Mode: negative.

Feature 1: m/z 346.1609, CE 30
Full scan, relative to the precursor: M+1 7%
104.0357; 21 "C3H6NO3-",
223.1079; 62 "C11H15N2O3-",
241.1187; 30 "C11H17N2O4-",
258.9961; 17,
272.0227; 84,
284.1613; 40 "C13H22N3O4- loss of CH2O3",
298.1396; 42 "C13H20N3O5- loss of CH4O2",
307.9986; 23,
309.9954; 30,
316.1499; 34 "C13H22N3O6- loss of CH2O",
328.1466; 24,
346.1615; 100 "C14H24N3O7- (precursor)"
Likely formula C14H25N3O7 ([M-H]-, ion C14H24N3O7-). tR 2.3 min.

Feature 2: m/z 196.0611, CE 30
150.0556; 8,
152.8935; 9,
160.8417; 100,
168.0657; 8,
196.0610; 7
Best ion formula, uncertain: C9H10NO4-. The spectrum may be mixed. tR 2.5 min.

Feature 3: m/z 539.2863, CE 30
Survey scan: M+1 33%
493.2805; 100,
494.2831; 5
Neutral losses: CH2O2 to 493.2805. Candidate ion formulas, none certain: C29H39N4O6- 0.47. tR 3.4 min.

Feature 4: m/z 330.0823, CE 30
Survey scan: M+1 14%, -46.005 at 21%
117.1383; 7,
122.0242; 100 "C6H4NO2-",
136.0399; 39 "C7H6NO2-",
143.1781; 7,
151.8720; 7,
164.0351; 10 "C8H6NO3-",
233.0131; 18,
258.0087; 8
Best ion formula, uncertain: C13H16NO9-. tR 1.3 min.

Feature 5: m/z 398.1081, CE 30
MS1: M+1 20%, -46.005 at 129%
79.9573; 7,
80.9652; 26,
107.1422; 6,
114.0560; 9 "C5H8NO2-",
190.0505; 100 "C10H8NO3-",
212.2124; 6,
232.0604; 11 "C12H10NO4-",
262.0726; 10,
292.0847; 9,
292.8519; 7,
364.7696; 6
Best ion formula, uncertain: C17H20NO10-. This ion alone may not settle the call. tR 3.3 min.

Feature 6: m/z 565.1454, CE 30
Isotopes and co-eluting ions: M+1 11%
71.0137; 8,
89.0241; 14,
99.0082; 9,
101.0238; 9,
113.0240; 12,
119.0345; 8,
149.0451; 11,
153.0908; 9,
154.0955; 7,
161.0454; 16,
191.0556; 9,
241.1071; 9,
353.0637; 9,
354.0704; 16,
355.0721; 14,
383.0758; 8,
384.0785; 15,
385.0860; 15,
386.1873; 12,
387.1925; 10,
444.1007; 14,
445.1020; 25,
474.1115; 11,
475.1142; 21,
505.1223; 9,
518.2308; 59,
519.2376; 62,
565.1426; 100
Unknown. tR 3.5 min.

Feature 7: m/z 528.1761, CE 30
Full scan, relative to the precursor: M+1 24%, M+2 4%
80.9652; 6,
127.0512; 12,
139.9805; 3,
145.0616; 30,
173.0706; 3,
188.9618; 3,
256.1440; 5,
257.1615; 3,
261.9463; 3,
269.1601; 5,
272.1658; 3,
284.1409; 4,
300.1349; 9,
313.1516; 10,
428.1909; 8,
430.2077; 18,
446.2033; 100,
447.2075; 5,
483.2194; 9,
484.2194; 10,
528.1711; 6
No confident match or formula. tR 3.0 min.

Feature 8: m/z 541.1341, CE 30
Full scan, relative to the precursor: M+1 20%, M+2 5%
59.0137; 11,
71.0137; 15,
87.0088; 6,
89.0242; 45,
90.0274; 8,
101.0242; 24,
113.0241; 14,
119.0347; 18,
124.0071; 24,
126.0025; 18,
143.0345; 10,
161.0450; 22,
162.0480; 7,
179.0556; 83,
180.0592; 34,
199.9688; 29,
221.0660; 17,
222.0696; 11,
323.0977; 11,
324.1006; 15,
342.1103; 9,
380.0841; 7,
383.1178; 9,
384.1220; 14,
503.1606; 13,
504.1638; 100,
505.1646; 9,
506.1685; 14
No confident match or formula. tR 0.7 min.

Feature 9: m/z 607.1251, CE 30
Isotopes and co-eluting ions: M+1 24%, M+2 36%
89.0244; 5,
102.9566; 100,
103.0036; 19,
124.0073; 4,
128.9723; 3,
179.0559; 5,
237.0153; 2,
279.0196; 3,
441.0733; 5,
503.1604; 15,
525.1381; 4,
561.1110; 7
Unknown. tR 0.8 min.

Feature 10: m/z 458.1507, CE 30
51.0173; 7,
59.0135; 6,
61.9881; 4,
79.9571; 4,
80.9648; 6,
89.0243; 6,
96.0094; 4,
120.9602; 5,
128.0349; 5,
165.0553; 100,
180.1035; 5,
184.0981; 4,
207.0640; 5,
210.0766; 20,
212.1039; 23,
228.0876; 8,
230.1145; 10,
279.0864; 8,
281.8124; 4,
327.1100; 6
Unassigned. tR 3.3 min.

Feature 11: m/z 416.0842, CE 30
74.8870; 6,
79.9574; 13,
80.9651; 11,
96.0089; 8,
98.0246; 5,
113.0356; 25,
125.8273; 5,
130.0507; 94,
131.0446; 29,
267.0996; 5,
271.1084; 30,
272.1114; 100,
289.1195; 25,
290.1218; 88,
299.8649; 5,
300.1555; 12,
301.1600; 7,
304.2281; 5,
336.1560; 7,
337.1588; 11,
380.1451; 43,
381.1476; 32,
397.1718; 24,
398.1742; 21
No annotation. tR 3.1 min.

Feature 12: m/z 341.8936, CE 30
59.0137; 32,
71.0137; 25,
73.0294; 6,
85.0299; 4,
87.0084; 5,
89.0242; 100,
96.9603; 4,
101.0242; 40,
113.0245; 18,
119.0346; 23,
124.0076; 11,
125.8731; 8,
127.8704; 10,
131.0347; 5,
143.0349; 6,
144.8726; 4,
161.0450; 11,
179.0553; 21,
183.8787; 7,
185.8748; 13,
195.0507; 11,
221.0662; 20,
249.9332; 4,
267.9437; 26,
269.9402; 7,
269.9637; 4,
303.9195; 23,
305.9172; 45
Neutral losses: HCl to 305.9172. The spectrum may be mixed. tR 0.8 min.

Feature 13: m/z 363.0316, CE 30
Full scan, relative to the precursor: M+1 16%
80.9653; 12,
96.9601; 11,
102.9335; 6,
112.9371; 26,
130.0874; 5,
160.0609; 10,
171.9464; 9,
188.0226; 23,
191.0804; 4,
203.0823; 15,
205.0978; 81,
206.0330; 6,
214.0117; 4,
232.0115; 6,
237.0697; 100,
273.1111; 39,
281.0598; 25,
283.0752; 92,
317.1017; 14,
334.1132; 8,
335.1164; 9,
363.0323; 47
Neutral losses: SO3 to 283.0752. Candidate ion formulas, none certain: C12H15N2O7S2- 0.58. Top candidate: [M-H]- of C12H16N2O7S2. Assuming C12H15N2O7S2-: fragment formulas: 283.0752 C12H15N2O4S-, 281.0598 C12H13N2O4S-, 237.0697 C11H13N2O2S-, 205.0978 C11H13N2O2-, 203.0823 C11H11N2O2-, 188.0226 C3H10NO6S-, 160.0609 C6H10NO4-, 130.0874 C6H12NO2-, 112.9371 HO3S2-, 96.9601 HO4S-, 80.9653 HO3S-. tR 1.1 min.

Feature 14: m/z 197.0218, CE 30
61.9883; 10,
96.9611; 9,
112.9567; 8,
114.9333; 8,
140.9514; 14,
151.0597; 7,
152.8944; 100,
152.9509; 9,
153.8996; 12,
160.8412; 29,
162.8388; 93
Likely inorganic or metal-containing ion. The spectrum may be mixed. tR 1.9 min.

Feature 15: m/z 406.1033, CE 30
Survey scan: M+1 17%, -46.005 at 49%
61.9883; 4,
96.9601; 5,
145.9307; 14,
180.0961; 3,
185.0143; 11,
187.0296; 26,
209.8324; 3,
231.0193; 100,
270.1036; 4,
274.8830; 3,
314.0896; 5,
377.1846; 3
Candidate ion formulas, none certain: C21H16N3O6- 0.65. tR 1.1 min.

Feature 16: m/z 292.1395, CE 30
53.9785; 8,
59.0139; 21 "C2H3O2-",
84.0449; 10 "C4H6NO-",
89.0243; 9 "C3H5O3-",
110.0976; 29 "C7H12N-",
130.0872; 22 "C6H12NO2-",
152.1072; 41 "C9H14NO-",
168.8714; 51,
172.0974; 100 "C8H14NO3-",
206.2494; 11,
212.8617; 83,
222.8405; 8,
248.1427; 9,
274.1190; 13
Best ion formula, uncertain: C12H22NO7-. The spectrum may be mixed. tR 1.5 min.

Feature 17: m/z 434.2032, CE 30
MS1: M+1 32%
50.9195; 3,
80.9650; 3,
116.0716; 10 "C5H10NO2-",
126.1074; 2,
146.0612; 6 "C9H8NO-",
155.0824; 4 "C7H11N2O2-",
173.0927; 9 "C7H13N2O3-",
186.0557; 4 "C11H8NO2-",
186.1244; 4 "C8H16N3O2-",
210.1098; 2 "C6H16N3O5-",
220.1086; 35 "C11H14N3O2-",
221.0922; 4 "C11H13N2O3-",
230.1145; 5 "C9H16N3O4-",
305.1425; 2,
315.0851; 4 "C15H13N3O5-•",
316.1663; 21 "C17H22N3O3-",
333.1912; 3,
377.1827; 4 "C18H25N4O5- loss of C2H3NO",
390.2097; 2,
434.2035; 100 "C20H28N5O6- (precursor)"
Best ion formula, uncertain: C20H28N5O6-. tR 3.4 min.
Ranked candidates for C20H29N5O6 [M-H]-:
  CC(C)C(NC(=O)CNC(=O)C(Cc1ccccc1)NC(=O)CN)C(=O)NCC(=O)O: 8%
  CC(C)C(NC(=O)C(CC(N)=O)NC(=O)C(Cc1ccccc1)NC(=O)CN)C(=O)O (in silico): 6%
  none of these: 86%

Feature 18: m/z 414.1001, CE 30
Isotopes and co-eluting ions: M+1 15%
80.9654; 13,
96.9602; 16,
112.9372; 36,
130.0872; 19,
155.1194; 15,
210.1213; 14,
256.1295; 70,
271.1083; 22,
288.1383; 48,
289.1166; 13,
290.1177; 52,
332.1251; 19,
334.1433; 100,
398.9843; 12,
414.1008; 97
Best ion formula, uncertain: C15H21NNaO11-. This ion alone may not settle the call. Much of the strong signal is not assigned to this ion. tR 2.9 min.

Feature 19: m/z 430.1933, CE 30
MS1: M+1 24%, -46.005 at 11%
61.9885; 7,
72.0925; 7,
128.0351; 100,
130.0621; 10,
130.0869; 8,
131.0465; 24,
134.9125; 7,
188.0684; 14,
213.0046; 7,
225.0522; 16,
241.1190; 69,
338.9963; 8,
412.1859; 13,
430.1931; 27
Unassigned. tR 3.0 min.

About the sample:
Organism or sample type: Mus musculus
Acquired on: Thermo Orbitrap Exploris 120
Strain: C57BL/6J
Material: ileal contents
Extract: 80% methanol-water
Dose: 12 mg/kg
Time: 8 weeks
Treatment: sodium fluoride (gavage)
Data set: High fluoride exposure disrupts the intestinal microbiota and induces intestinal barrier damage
